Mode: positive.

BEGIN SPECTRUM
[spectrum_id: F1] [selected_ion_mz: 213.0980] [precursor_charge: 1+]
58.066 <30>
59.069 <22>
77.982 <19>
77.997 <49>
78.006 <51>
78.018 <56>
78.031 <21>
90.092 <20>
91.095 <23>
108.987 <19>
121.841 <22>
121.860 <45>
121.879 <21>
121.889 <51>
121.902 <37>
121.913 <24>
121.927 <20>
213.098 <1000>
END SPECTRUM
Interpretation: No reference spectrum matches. No confident formula. Observed at 19.8 min.

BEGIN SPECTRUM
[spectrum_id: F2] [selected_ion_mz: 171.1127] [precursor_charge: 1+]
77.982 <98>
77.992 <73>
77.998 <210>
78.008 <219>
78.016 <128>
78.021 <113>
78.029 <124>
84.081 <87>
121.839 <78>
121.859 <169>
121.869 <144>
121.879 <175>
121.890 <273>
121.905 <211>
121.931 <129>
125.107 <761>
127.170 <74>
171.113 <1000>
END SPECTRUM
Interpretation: Likely formula C8H14N2O2 ([M+H]+, ion C8H15N2O2+). Observed at 20.0 min.

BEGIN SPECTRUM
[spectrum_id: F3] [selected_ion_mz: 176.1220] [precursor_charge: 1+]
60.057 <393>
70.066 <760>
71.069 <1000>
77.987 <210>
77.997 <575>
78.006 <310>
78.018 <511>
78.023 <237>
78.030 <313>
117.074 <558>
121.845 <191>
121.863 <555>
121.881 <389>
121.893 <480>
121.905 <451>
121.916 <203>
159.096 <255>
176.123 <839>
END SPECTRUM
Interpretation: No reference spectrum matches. No confident formula. Neutral losses: NH3 to 159.096. Observed at 20.1 min.

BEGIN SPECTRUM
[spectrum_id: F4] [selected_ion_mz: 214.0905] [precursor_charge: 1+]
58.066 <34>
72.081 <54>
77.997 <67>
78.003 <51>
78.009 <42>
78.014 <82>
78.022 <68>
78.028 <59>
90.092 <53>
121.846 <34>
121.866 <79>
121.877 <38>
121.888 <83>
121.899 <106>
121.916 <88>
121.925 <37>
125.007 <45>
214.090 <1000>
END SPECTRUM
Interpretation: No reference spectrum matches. No confident formula. Observed at 20.7 min.

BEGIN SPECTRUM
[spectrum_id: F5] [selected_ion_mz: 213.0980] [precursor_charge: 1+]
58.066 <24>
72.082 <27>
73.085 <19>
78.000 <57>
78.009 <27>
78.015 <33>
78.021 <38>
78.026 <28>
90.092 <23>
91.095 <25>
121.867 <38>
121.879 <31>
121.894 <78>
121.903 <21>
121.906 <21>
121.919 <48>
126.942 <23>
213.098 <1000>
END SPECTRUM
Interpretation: Composition C7H18NO4S+; not identified further. What was isolated is the M+1 isotope of that ion. Observed at 21.0 min.

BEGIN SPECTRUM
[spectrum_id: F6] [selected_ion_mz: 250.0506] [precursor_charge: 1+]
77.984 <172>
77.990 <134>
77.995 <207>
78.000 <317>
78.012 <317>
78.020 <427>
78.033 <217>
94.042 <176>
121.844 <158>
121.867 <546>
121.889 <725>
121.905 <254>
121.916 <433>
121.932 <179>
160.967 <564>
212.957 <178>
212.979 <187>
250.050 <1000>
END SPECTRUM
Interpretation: Likely inorganic or metal-containing ion. Estimated probability 0.80. Observed at 21.4 min.

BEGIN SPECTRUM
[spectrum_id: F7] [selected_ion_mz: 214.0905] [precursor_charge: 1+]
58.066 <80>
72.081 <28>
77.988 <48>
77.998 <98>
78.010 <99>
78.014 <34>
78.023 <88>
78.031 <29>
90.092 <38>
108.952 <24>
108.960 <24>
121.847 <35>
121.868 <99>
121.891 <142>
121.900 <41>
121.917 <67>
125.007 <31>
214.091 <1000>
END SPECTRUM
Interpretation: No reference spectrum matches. No confident formula. Observed at 22.0 min.

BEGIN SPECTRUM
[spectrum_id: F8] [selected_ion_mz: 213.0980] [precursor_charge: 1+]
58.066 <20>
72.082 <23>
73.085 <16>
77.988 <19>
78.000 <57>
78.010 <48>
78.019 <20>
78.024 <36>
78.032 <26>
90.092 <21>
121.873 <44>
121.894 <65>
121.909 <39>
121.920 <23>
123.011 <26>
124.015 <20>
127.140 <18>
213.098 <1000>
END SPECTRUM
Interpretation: Composition C7H18NO4S+; not identified further. What was isolated is the M+1 isotope of that ion. Observed at 22.3 min.

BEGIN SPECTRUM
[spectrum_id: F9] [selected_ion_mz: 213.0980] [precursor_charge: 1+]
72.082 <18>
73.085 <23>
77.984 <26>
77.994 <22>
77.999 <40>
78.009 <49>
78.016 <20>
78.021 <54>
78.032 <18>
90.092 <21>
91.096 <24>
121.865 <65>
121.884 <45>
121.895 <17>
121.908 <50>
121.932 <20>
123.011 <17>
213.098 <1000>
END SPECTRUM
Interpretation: Composition C7H18NO4S+; not identified further. What was isolated is the M+1 isotope of that ion. Observed at 23.6 min.

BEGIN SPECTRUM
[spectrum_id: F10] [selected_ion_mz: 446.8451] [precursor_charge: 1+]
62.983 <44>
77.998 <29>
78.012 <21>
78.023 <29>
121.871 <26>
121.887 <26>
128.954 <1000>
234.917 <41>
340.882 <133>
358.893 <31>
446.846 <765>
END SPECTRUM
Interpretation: Likely inorganic or metal-containing ion. Estimated probability 0.80. Observed at 24.5 min.

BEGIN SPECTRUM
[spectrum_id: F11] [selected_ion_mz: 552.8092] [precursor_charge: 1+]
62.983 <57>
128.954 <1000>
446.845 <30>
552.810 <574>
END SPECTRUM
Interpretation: Likely inorganic or metal-containing ion. Estimated probability 0.80. Observed at 24.6 min.

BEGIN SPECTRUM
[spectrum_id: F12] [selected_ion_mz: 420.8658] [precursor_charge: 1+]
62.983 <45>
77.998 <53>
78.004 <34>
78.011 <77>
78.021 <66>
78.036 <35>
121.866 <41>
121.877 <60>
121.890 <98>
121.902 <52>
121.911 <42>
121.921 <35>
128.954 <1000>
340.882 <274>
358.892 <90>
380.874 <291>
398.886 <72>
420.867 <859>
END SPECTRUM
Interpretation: Likely inorganic or metal-containing ion. Estimated probability 0.80. Observed at 24.6 min.

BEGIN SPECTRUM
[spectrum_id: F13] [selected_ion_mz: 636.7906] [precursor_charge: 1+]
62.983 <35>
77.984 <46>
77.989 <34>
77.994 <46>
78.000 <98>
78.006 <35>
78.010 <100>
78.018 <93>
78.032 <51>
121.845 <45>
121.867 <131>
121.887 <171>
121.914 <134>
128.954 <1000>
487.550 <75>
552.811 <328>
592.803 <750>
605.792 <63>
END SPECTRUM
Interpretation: Likely inorganic or metal-containing ion. Estimated probability 0.80. Observed at 24.8 min.

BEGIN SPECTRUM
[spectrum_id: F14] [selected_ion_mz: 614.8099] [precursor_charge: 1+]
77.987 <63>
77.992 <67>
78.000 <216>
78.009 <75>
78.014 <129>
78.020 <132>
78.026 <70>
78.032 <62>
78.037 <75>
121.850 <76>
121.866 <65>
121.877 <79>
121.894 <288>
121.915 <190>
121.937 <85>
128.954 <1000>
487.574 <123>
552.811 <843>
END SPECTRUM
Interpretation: Likely inorganic or metal-containing ion. Estimated probability 0.80. Observed at 24.8 min.

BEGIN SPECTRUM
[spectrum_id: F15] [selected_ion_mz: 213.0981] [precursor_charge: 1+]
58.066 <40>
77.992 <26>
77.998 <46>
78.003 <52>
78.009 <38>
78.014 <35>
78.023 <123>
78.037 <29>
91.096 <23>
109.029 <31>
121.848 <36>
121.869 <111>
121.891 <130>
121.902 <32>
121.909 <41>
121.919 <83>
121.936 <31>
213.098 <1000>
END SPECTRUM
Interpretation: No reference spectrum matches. No confident formula. Observed at 25.3 min.

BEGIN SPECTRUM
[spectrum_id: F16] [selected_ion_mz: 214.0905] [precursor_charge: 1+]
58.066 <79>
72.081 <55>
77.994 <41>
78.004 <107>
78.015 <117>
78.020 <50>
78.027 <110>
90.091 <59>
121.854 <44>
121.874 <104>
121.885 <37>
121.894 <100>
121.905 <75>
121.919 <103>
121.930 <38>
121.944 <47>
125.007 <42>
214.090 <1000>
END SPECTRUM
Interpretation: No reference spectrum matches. No confident formula. Observed at 26.3 min.

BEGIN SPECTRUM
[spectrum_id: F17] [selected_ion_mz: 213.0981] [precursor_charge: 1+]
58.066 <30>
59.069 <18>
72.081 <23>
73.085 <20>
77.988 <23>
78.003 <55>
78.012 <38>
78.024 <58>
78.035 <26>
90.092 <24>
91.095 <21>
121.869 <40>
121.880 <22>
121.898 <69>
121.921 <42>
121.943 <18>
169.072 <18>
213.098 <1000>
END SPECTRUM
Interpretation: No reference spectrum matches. No confident formula. Observed at 26.5 min.

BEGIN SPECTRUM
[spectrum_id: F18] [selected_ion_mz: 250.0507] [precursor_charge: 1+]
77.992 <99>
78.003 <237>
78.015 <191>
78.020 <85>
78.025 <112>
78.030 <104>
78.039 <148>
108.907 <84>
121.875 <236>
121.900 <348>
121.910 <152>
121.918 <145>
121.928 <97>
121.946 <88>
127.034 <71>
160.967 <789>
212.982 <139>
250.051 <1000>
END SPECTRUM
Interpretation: Likely inorganic or metal-containing ion. This scan alone may not settle the call. Estimated probability 0.78. Observed at 26.7 min.

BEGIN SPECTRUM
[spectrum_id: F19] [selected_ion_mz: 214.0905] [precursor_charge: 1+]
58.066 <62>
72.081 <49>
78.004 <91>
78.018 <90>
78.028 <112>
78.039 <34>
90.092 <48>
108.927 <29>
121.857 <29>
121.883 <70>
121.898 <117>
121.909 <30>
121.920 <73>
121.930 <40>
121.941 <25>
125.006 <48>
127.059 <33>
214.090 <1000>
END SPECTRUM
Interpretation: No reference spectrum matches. No confident formula. Observed at 27.6 min.

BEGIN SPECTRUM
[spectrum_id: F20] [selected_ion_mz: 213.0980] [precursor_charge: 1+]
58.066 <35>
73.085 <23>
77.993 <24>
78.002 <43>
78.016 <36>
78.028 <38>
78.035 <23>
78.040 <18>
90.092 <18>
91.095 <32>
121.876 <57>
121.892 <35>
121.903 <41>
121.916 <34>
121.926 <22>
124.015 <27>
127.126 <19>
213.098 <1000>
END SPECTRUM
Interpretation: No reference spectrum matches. No confident formula. Observed at 27.8 min.

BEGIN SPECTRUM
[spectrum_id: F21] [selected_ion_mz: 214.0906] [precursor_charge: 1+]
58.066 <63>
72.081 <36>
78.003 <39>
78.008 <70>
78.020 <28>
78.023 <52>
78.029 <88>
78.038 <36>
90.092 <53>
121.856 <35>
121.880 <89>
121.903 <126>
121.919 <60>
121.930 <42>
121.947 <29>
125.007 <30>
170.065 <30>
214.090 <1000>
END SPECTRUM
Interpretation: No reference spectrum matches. No confident formula. Observed at 28.9 min.

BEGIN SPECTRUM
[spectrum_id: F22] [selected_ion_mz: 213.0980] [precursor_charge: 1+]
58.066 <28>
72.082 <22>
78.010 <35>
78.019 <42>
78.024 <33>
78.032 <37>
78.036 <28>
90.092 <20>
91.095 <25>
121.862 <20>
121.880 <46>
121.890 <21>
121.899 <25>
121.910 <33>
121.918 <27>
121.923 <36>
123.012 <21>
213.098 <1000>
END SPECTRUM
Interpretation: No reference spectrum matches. No confident formula. Observed at 29.1 min.

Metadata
Species: Mus musculus
Acquired on: Thermo Q Exactive HF hybrid Orbitrap
Material: cultured cells
Treatment: DRP-104 (sirpiglenastat, DON pro-drug)
Sample: chromatography: HILIC; SeQuant ZIC- pHILIC (150 x 2.1mm, 5um)
Study: Targeting Pancreatic Cancer Metabolic Dependencies through Glutamine Antagonism.
